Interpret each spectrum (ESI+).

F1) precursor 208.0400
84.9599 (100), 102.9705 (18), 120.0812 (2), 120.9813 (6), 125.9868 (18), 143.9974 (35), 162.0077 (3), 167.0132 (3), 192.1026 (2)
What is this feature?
Reads as calcium adduct ion (CaC7H10N3O2+). tR 54 s.

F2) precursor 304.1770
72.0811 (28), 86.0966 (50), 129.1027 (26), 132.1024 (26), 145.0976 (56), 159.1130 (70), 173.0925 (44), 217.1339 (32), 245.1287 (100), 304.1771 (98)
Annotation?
Low-mass fragments fit 159.1130 C7H15N2O2+, 145.0976 C6H13N2O2+, 132.1024 C6H14NO2+, 129.1027 C6H13N2O+, 86.0966 C5H12N+, 72.0811 C4H10N+. Commonly read as 86.0966 (leucine or isoleucine immonium), though other structures fit. Candidate ion formulas, none certain: C15H22N5O2+ (79% of fragment height). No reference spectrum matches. tR 58 s.

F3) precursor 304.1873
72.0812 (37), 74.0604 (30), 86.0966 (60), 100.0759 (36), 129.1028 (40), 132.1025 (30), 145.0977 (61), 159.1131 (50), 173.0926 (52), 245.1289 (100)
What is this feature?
Best ion formula, uncertain: C13H26N3O5+. tR 59 s.
Peak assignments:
  72.0812 = C4H10N+
  74.0604 = C3H8NO+
  86.0966 = C5H12N+
  100.0759 = C5H10NO+
  129.1028 = C6H13N2O+ (C7H13NO4 lost)
  132.1025 = C6H14NO2+ (C7H12N2O3 lost)
  145.0977 = C6H13N2O2+ (C7H13NO3 lost)
  159.1131 = C7H15N2O2+ (C6H11NO3 lost)
  173.0926 = C7H13N2O3+ (C6H13NO2 lost)

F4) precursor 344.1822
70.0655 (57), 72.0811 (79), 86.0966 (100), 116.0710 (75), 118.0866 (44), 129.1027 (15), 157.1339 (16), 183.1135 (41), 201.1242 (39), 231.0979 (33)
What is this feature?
[M+H]+ of C15H25N3O6; a weak lead is Leu-Asp-Pro, CC(C)CC(N)C(=O)NC(CC(=O)O)C(=O)N1CCCC1C(=O)O or something close to it. tR 54 s.
Peak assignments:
  70.0655 = C4H8N+
  72.0811 = C4H10N+
  86.0966 = C5H12N+
  116.0710 = C5H10NO2+
  118.0866 = C5H12NO2+
  129.1027 = C6H13N2O+
  157.1339 = C8H17N2O+ (C7H9NO5 lost)
  183.1135 = C9H15N2O2+ (C6H11NO4 lost)
  201.1242 = C9H17N2O3+ (C6H9NO3 lost)
  231.0979 = C9H15N2O5+ (C6H11NO lost)
Ranked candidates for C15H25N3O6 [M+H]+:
  Leu-Asp-Pro, CC(C)CC(N)C(=O)NC(CC(=O)O)C(=O)N1CCCC1C(=O)O, p=17%
  Ile-Asp-Pro, CCC(C)C(N)C(=O)NC(CC(=O)O)C(=O)N1CCCC1C(=O)O, p=8%
  other, p=75%

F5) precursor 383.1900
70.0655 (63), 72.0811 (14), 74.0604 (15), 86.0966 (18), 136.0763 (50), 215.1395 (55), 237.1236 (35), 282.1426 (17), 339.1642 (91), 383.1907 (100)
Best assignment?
Likely formula C15H28N4O6 ([M+Na]+, ion C15H28N4NaO6+). tR 57 s.
Peak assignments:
  70.0655 = C4H8N+
  72.0811 = C4H10N+
  74.0604 = C3H8NO+
  86.0966 = C5H12N+
  136.0763 = C8H10NO+
  215.1395 = C10H19N2O3+ (C5H9N2NaO3 lost)
  237.1236 = C12H17N2O3+ (C3H11N2NaO3 lost)
  282.1426 = C11H21N3NaO4+ (C4H7NO2 lost)
  339.1642 = C13H24N4NaO5+ (C2H4O lost)
  383.1907 = C15H28N4NaO6+ precursor

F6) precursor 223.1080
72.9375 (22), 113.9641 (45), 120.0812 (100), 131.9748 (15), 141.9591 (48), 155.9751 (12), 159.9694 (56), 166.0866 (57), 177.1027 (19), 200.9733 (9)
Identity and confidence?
Glycyl-phenylalanine, NCC(=O)NC(Cc1ccccc1)C(=O)O or a close isomer (C11H14N2O3, [M+H]+). Much of the strong signal is not assigned to this ion. tR 57 s.

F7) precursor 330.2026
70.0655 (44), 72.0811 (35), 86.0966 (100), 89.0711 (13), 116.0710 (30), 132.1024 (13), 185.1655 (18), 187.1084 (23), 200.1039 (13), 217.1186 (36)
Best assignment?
[M+H]+ of C15H27N3O5; a weak lead is Ile-Thr-Pro, CCC(C)C(N)C(=O)NC(C(=O)N1CCCC1C(=O)O)C(C)O or something close to it. Likely class: Carboxylic acids and derivatives. tR 59 s.
Peak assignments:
  70.0655 = C4H8N+
  72.0811 = C4H10N+
  86.0966 = C5H12N+
  89.0711 = C3H9N2O+
  116.0710 = C5H10NO2+
  132.1024 = C6H14NO2+ (C9H14N2O3 lost)
  185.1655 = C10H21N2O+ (C5H7NO4 lost)
  187.1084 = C8H15N2O3+ (C7H13NO2 lost)
  200.1039 = C8H14N3O3+ (C7H14O2 lost)
  217.1186 = C9H17N2O4+ (C6H11NO lost)
Ranked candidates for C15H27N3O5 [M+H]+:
  Ile-Thr-Pro, CCC(C)C(N)C(=O)NC(C(=O)N1CCCC1C(=O)O)C(C)O, p=9%
  Leu-Thr-Pro, CC(C)CC(N)C(=O)NC(C(=O)N1CCCC1C(=O)O)C(C)O, p=7%
  other, p=84%

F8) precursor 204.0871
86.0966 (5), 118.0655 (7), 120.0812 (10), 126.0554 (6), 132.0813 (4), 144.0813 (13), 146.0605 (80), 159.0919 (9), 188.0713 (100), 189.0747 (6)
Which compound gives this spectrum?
Ion formula C8H14NO5+; adduct and structure open. A better scan would help confirm this. Much of the strong signal is not assigned to this ion. tR 58 s.

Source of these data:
Source: Mus musculus
Instrument: Q-Exactive
This injection: material: feces
Project: assorted dataset
